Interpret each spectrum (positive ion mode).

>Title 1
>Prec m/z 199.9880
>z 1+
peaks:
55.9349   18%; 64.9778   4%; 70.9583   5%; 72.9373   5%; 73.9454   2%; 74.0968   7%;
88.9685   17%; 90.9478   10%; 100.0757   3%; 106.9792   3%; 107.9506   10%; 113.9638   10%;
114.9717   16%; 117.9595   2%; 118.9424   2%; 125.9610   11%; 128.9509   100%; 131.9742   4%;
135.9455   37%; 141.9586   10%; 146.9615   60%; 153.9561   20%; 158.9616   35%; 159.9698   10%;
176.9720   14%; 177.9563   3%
Reads as inorganic or metal-containing ion. Confidence 0.80. Retention 16.7 min.

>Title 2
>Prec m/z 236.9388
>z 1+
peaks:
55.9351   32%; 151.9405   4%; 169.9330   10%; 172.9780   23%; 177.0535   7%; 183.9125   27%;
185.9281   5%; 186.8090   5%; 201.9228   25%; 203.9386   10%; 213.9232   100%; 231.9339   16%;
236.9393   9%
Reads as inorganic or metal-containing ion. Confidence 0.80. Retention 16.8 min.

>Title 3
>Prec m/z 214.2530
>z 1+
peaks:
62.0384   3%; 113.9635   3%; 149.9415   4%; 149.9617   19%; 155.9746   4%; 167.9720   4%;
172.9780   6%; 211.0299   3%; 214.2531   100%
Ion formula probably C14H32N+. Retention 16.8 min.

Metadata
Acquired on: Q-Exactive plus
Run type: blank
Title: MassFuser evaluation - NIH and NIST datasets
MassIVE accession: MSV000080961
